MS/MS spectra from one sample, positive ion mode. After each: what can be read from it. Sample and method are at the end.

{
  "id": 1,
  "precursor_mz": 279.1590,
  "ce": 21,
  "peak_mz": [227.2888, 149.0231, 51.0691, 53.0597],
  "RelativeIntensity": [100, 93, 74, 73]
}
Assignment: Ion formula probably C16H23O4+. Much of the strong signal is not assigned to this ion. tR 25.0 min.

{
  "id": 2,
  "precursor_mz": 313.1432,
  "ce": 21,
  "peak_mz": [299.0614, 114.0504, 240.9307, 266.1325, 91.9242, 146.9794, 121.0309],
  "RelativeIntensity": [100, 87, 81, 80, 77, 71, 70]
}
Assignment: Ion formula probably C19H21O4+. This scan alone may not settle the call. Much of the strong signal is not assigned to this ion. tR 25.0 min.

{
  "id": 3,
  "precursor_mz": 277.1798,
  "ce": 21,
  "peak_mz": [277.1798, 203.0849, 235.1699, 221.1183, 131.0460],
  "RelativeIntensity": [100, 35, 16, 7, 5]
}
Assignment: Ion formula probably C17H25O3+. This scan alone may not settle the call. tR 25.1 min.

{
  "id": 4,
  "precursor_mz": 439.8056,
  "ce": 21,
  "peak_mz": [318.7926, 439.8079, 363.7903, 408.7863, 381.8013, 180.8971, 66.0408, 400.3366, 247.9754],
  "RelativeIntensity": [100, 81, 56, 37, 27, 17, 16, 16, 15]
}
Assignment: Likely inorganic or metal-containing ion. tR 25.0 min.

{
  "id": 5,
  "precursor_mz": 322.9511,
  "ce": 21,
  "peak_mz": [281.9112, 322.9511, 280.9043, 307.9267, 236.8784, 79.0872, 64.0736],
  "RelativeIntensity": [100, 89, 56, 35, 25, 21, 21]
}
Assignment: Likely inorganic or metal-containing ion. tR 25.1 min.

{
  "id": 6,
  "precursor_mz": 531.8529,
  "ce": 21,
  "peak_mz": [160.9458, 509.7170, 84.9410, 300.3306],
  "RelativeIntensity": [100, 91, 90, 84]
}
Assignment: Likely inorganic or metal-containing ion. tR 25.1 min.

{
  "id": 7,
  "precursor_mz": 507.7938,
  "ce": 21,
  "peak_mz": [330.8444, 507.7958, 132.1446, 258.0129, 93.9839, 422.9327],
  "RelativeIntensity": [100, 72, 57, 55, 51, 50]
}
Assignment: Likely inorganic or metal-containing ion. tR 25.1 min.

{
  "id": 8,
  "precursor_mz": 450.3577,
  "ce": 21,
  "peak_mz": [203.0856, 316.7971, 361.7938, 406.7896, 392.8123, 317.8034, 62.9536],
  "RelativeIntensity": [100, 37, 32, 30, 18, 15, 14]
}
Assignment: Ion formula probably C27H48NO4+. Much of the strong signal is not assigned to this ion. tR 25.1 min.

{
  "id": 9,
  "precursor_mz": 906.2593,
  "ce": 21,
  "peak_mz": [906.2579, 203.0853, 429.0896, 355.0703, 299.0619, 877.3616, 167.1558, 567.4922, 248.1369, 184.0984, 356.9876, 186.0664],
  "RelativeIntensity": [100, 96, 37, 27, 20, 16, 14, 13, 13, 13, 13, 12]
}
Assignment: Likely siloxane background ion. This scan alone may not settle the call. tR 25.0 min.

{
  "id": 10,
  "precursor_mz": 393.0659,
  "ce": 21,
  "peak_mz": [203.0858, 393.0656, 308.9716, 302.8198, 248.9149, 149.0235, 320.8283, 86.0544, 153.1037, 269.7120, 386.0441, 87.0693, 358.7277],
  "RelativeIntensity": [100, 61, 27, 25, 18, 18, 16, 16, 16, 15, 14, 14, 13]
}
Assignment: Ranked ion formulas (unconfirmed): C19H19ClO5P+ 0.09. tR 25.1 min.

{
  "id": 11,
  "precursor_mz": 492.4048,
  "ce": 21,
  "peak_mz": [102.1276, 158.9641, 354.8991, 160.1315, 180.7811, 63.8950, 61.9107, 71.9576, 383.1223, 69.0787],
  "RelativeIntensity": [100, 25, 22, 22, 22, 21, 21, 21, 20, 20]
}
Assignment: Ion formula probably C30H54NO4+. This scan alone may not settle the call. Much of the strong signal is not assigned to this ion. tR 25.1 min.

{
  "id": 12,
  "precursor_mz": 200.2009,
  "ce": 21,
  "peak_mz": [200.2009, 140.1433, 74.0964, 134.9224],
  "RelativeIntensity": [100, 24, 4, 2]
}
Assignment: Ion C12H26NO+, likely [M+H]+ of C12H25NO; structure open. tR 25.0 min.
Assigned peaks: 200.2009 = C12H26NO+ (precursor); 140.1433 = C9H18N+ loss of C3H8O; 74.0964 = C4H12N+

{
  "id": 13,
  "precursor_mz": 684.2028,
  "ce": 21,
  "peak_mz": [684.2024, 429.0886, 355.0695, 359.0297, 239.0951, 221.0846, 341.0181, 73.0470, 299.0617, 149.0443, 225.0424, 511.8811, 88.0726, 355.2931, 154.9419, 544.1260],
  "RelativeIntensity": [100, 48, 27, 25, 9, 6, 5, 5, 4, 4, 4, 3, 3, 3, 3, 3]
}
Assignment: Likely siloxane background ion. tR 25.1 min.

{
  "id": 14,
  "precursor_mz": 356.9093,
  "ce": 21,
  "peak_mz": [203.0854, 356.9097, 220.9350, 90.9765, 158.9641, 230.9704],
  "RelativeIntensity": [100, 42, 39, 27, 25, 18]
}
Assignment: Likely inorganic or metal-containing ion. tR 25.1 min.

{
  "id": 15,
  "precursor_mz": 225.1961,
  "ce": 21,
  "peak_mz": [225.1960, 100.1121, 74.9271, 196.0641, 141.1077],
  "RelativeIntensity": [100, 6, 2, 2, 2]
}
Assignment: Ion C13H25N2O+, likely [M+H]+ of C13H24N2O; structure open. tR 25.0 min.

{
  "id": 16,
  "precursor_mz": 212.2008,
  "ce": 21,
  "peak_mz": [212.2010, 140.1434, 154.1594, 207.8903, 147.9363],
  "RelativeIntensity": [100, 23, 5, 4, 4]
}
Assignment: Ion C13H26NO+, likely [M+H]+ of C13H25NO; structure open. tR 25.1 min.
Assigned peaks: 212.2010 = C13H26NO+ (precursor); 154.1594 = C10H20N+ loss of C3H6O; 140.1434 = C9H18N+ loss of C4H8O

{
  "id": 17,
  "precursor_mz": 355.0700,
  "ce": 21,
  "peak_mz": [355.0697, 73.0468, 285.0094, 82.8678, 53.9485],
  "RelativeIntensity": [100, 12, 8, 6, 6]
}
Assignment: Likely siloxane background ion. This scan alone may not settle the call. tR 25.0 min.

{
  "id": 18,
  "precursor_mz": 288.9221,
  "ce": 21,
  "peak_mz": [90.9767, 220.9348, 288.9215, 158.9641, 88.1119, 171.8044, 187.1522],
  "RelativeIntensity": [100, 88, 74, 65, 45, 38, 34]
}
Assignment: Likely inorganic or metal-containing ion. tR 25.1 min.

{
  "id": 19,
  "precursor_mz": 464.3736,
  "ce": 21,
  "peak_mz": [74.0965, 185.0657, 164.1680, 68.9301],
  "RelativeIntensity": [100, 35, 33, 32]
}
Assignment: The ion is C28H50NO4+. This scan alone may not settle the call. Much of the strong signal is not assigned to this ion. tR 25.1 min.

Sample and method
Organism or sample type: Homo sapiens; human cytomegalovirus
Mass spectrometer: Thermo Orbitrap Exploris 240
Study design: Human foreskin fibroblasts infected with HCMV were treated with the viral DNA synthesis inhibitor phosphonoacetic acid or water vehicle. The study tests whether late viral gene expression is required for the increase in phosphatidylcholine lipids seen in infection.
Sample: treatment: HCMV infection with vehicle (water); material: cultured primary fibroblast cells; strain: primary human foreskin fibroblasts (HFF); time: 72 hours post infection; method: positive mode, reversed phase C18
Dataset: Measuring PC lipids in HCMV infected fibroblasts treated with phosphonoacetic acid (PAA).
